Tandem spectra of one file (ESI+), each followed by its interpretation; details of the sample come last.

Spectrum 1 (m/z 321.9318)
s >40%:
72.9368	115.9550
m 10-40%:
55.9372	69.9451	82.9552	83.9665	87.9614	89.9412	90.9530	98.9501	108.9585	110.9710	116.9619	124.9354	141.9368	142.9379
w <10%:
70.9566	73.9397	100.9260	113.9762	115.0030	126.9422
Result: Likely inorganic or metal-containing ion. A better scan would help confirm this. (p = 0.72). It comes off at 1.5 min.

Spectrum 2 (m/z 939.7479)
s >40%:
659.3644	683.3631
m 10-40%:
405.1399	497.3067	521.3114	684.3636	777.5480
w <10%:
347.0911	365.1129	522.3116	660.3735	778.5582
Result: Tentative composition C60H100NaO6+. Another ion of the same compound would help confirm this. Much of the strong signal is not assigned to this ion. It comes off at 8.1 min.

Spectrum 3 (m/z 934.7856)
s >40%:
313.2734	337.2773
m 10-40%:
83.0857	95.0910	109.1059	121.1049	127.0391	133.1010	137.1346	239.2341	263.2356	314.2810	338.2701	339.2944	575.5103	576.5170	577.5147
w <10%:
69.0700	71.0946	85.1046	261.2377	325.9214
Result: Tentative composition C60H104NO6+. Class: Glycerolipids. (p = 0.80). It comes off at 8.2 min.
Annotated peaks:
69.0700 C5H9+
83.0857 C6H11+
127.0391 C6H7O3+
133.1010 C10H13+
239.2341 C16H31O+
263.2356 C18H31O+
313.2734 C19H37O3+
314.2810 C22H36N+
338.2701 C20H36NO3+
575.5103 C41H67O+
577.5147 C37H69O4+

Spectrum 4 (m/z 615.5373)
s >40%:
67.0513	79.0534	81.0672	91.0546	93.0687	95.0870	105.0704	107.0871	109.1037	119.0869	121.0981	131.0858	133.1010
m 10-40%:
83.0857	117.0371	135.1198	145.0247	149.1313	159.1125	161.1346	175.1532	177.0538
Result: Tentative composition C40H71O4+. It comes off at 8.3 min.

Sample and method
Sample origin: Dillenia philippinensis
MS platform: Xevo G2-S QTof
Extract: hot water (100 °C, 30 min)
Latitude and longitude as deposited: 32.88 N, 117.23 W
Material: fruit peel water extract
Dataset: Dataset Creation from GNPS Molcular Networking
